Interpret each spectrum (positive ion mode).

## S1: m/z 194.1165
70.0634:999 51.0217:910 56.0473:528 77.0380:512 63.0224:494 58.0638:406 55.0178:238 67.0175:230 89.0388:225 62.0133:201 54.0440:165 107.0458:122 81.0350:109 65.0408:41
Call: C11H16NO2+; most likely C11H15NO2 as [M+H]+. No structure assigned. Estimated probability 0.77. Observed at 1.0 min.
Ranked candidates for C11H15NO2 [M+H]+: CN(C)CC1COc2ccccc2O1 (0.15) | 4-[2-(azetidin-1-yl)ethoxy]phenol, Oc1ccc(OCCN2CCC2)cc1 (0.04) | not listed (0.81)
Fragment ions: 51.0217: C4H3+ loss of C7H13NO2 | 55.0178: C3H3O+ loss of C8H13NO | 58.0638: C3H8N+ loss of C8H8O2 | 63.0224: C5H3+ loss of C6H13NO2 | 67.0175: C4H3O+ loss of C7H13NO | 70.0634: C4H8N+ loss of C7H8O2 | 77.0380: C6H5+ loss of C5H11NO2 | 89.0388: C7H5+ loss of C4H11NO2

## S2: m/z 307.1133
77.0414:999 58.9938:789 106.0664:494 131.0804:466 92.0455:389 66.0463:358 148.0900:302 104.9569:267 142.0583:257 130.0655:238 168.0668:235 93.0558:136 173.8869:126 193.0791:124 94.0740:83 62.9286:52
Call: Precursor loses C6H8O6 to 131.0804. By mass alone: 130.0655 C9H8N+. Possible markers: 130.0655 (indole methylene). Tentative formulas, best first: C12H23N2O3S2+, score 0.22. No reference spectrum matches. Observed at 1.2 min.

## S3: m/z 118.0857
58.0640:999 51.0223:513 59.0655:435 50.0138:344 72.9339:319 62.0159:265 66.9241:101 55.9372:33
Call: Tentative composition C5H12NO2+. Estimated probability 0.84. Observed at 1.2 min.
Fragment ions: 51.0223: C4H3+ loss of CH9NO2 | 58.0640: C3H8N+ loss of C2H4O2

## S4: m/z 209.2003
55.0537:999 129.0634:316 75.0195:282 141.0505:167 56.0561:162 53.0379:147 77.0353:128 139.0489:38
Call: Ion formula C13H25N2+; adduct and structure open. This scan alone may not settle the call. Estimated probability 0.96. Observed at 1.5 min.
Ranked candidates for C13H24N2 [M+H]+: N,N'-dicyclohexylmethanimidamide, C(=NC1CCCCC1)NC1CCCCC1 (0.13) | not listed (0.87)
Fragment ions: 53.0379: C4H5+ loss of C9H20N2 | 55.0537: C4H7+ loss of C9H18N2

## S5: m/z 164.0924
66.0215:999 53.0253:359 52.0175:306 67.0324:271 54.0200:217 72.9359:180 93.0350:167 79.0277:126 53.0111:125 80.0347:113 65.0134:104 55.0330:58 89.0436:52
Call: Likely 6-dimethylaminopurine, CN(C)c1ncnc2nc[nH]c12 (C7H9N5, [M+H]+). Estimated probability 0.86. Observed at 0.5 min.
Ranked candidates for C7H9N5 [M+H]+: 6-dimethylaminopurine, CN(C)c1ncnc2nc[nH]c12 (0.86) | not listed (0.14)
Fragment ions: 52.0175: C3H2N+ loss of C4H8N4 | 65.0134: C3HN2+ loss of C4H9N3 | 79.0277: C4H3N2+ loss of C3H7N3

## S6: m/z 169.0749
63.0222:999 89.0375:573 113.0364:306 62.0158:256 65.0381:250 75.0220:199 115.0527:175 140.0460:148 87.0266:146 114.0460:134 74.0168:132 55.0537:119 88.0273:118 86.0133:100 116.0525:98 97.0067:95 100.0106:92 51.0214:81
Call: [M+H]+ of C11H8N2; best candidate, uncertain: Norharman, c1ccc2c(c1)[nH]c1cnccc12. Estimated probability 0.52. Observed at 1.0 min.
Ranked candidates for C11H8N2 [M+H]+: Norharman, c1ccc2c(c1)[nH]c1cnccc12 (0.52) | C1=Cc2c[nH]c3cccc(c23)C=N1 (0.04) | not listed (0.44)
Fragment ions: 51.0214: C4H3+ loss of C7H6N2 | 63.0222: C5H3+ loss of C6H6N2 | 65.0381: C5H5+ loss of C6H4N2 | 89.0375: C7H5+ loss of C4H4N2 | 115.0527: C9H7+ loss of C2H2N2

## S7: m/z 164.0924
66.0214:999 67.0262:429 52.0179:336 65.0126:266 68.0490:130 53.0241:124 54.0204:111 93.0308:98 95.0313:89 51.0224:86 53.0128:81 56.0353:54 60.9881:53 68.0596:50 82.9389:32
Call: Likely 6-dimethylaminopurine, CN(C)c1ncnc2nc[nH]c12 (C7H9N5, [M+H]+). Estimated probability 0.85. Observed at 0.5 min.
Ranked candidates for C7H9N5 [M+H]+: 6-dimethylaminopurine, CN(C)c1ncnc2nc[nH]c12 (0.85) | not listed (0.15)
Fragment ions: 51.0224: C4H3+ loss of C3H7N5 | 52.0179: C3H2N+ loss of C4H8N4 | 53.0128: C2HN2+ loss of C5H9N3 | 65.0126: C3HN2+ loss of C4H9N3 | 68.0490: C4H6N+ loss of C3H4N4

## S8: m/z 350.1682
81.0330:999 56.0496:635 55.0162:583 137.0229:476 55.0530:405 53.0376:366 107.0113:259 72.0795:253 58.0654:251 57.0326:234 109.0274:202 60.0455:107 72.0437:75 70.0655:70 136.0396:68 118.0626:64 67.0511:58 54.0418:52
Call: By mass alone: 72.0795 C4H10N+, 72.0437 C3H6NO+, 70.0655 C4H8N+, 60.0455 C2H6NO+, 58.0654 C3H8N+, 57.0326 C3H5O+, 56.0496 C3H6N+, 55.0530 C4H7+, 55.0162 C3H3O+. Tentative formulas, best first: C17H24N3O5+, score 0.09. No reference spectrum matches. Observed at 1.4 min.

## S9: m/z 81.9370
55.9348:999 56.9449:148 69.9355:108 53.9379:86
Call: Reads as inorganic or metal-containing ion. Estimated probability 0.80. Observed at 0.1 min.

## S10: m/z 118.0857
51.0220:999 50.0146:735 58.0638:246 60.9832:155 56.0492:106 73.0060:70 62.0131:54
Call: Tentative composition C5H12NO2+. Estimated probability 0.67. Observed at 1.2 min.
Fragment ions: 51.0220: C4H3+ loss of CH9NO2 | 56.0492: C3H6N+ loss of C2H6O2 | 58.0638: C3H8N+ loss of C2H4O2

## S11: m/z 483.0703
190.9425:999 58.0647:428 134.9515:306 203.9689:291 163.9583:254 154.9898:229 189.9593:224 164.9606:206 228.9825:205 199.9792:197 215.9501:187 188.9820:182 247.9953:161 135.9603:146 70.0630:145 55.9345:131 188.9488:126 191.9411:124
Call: Reads as inorganic or metal-containing ion. This scan alone may not settle the call. Estimated probability 0.76. Observed at 1.2 min.

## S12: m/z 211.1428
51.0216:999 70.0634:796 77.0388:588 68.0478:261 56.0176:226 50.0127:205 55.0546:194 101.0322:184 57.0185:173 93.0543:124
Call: C11H19N2O2+; most likely C11H18N2O2 as [M+H]+. No structure assigned. Estimated probability 0.80. Observed at 1.2 min.
Fragment ions: 51.0216: C4H3+ loss of C7H16N2O2 | 55.0546: C4H7+ loss of C7H12N2O2 | 68.0478: C4H6N+ loss of C7H13NO2 | 70.0634: C4H8N+ loss of C7H11NO2 | 77.0388: C6H5+ loss of C5H14N2O2

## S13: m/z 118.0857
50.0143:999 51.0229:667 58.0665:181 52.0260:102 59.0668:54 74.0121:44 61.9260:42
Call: Tentative composition C5H12NO2+. Estimated probability 0.67. Observed at 1.1 min.
Fragment ions: 51.0229: C4H3+ loss of CH9NO2 | 58.0665: C3H8N+ loss of C2H4O2

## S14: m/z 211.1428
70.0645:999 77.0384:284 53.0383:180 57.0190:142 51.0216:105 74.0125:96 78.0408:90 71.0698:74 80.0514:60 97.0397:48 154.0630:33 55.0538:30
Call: Tentatively Cyclo(proline-leucine), CC(C)CC1NC(=O)C2CCCN2C1=O or a related isomer (C11H18N2O2, [M+H]+). Estimated probability 0.50. Observed at 1.2 min.
Ranked candidates for C11H18N2O2 [M+H]+: Cyclo(proline-leucine), CC(C)CC1NC(=O)C2CCCN2C1=O (0.50) | not listed (0.50)
Fragment ions: 51.0216: C4H3+ loss of C7H16N2O2 | 53.0383: C4H5+ loss of C7H14N2O2 | 70.0645: C4H8N+ loss of C7H11NO2 | 77.0384: C6H5+ loss of C5H14N2O2 | 97.0397: C4H5N2O+ loss of C7H14O

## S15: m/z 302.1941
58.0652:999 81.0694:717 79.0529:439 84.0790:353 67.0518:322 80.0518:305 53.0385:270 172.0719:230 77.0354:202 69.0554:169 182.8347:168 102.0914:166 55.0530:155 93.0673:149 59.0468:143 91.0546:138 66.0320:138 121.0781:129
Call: C15H28NO5+; most likely C15H27NO5 as [M+H]+. No structure assigned. Estimated probability 0.78. Observed at 0.7 min.
Ranked candidates for C15H27NO5 [M+H]+: CC1(C)CC(OC(=O)CCC(=O)O)CC(C)(C)N1CCO (0.11) | CC1(C)CC(O)CC(C)(C)N1CCOC(=O)CCC(=O)O (0.04) | not listed (0.85)
Fragment ions: 53.0385: C4H5+ | 55.0530: C4H7+ | 58.0652: C3H8N+ | 66.0320: C4H4N+ | 79.0529: C6H7+ | 81.0694: C6H9+ | 84.0790: C5H10N+ | 91.0546: C7H7+ | 102.0914: C5H12NO+

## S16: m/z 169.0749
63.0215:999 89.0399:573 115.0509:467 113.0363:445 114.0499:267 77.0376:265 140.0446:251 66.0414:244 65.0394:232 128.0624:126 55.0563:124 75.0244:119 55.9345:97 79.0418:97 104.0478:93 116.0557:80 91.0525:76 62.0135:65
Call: [M+H]+ of C11H8N2; best candidate, uncertain: Norharman, c1ccc2c(c1)[nH]c1cnccc12. Estimated probability 0.50. Observed at 1.1 min.
Ranked candidates for C11H8N2 [M+H]+: Norharman, c1ccc2c(c1)[nH]c1cnccc12 (0.50) | C1=Cc2c[nH]c3cccc(c23)C=N1 (0.04) | not listed (0.46)
Fragment ions: 63.0215: C5H3+ loss of C6H6N2 | 65.0394: C5H5+ loss of C6H4N2 | 77.0376: C6H5+ loss of C5H4N2 | 89.0399: C7H5+ loss of C4H4N2 | 91.0525: C7H7+ loss of C4H2N2 | 104.0478: C7H6N+ loss of C4H3N

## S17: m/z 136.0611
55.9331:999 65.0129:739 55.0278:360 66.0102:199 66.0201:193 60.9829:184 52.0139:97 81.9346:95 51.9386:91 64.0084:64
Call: Tentative composition C5H6N5+. Some main peaks are unassigned, so the spectrum may be mixed. Observed at 0.5 min.

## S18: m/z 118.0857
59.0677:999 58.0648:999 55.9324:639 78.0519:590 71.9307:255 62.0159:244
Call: Tentative composition C5H12NO2+. Some main peaks are unassigned, so the spectrum may be mixed. Observed at 0.3 min.

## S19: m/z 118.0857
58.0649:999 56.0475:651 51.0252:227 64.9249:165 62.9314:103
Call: Ion formula C5H12NO2+; adduct and structure open. Some main peaks are unassigned, so the spectrum may be mixed. Observed at 0.2 min.

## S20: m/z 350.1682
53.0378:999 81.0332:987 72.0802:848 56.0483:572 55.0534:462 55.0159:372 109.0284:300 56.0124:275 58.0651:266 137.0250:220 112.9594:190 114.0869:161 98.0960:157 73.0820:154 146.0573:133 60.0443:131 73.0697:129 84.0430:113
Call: By mass alone: 98.0960 C6H12N+, 72.0802 C4H10N+, 60.0443 C2H6NO+, 58.0651 C3H8N+, 56.0483 C3H6N+, 56.0124 C2H2NO+, 55.0534 C4H7+. No confident formula. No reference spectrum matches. Observed at 1.4 min.

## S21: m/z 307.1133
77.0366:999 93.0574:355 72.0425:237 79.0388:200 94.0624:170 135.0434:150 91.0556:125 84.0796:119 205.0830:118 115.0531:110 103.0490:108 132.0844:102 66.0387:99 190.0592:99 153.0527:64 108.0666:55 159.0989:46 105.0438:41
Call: By mass alone: 84.0796 C5H10N+, 79.0388 C2H7O3+. No confident formula. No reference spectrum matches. Observed at 1.2 min.

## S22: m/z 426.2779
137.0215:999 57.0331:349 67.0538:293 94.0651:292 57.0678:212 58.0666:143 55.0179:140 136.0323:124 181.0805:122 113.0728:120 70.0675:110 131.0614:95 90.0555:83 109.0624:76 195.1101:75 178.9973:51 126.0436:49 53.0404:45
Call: By mass alone: 94.0651 C6H8N+, 90.0555 C3H8NO2+, 58.0666 C3H8N+, 57.0331 C3H5O+, 55.0179 C3H3O+. No confident formula. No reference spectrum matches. Observed at 1.5 min.

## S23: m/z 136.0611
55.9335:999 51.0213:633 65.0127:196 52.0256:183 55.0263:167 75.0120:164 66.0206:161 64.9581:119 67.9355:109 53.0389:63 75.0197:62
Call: Tentative composition C5H6N5+. Some main peaks are unassigned, so the spectrum may be mixed. Observed at 0.4 min.

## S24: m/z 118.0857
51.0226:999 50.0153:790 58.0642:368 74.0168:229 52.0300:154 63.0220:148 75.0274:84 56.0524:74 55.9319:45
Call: Tentative composition C5H12NO2+. Likely class: Carboxylic acids and derivatives. Estimated probability 0.67. Observed at 1.1 min.
Fragment ions: 51.0226: C4H3+ loss of CH9NO2 | 58.0642: C3H8N+ loss of C2H4O2

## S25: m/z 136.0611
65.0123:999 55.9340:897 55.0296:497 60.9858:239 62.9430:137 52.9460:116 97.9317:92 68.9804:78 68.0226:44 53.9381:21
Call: Ion formula C5H6N5+; adduct and structure open. This scan alone may not settle the call. Estimated probability 0.98. Observed at 0.5 min.
Fragment ions: 55.0296: C2H3N2+ loss of C3H3N3 | 65.0123: C3HN2+ loss of C2H5N3

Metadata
Sample origin: Antarctic bacteria
Mass spectrometer: Agilent QTOF
Sample: medium: ISP4
Study: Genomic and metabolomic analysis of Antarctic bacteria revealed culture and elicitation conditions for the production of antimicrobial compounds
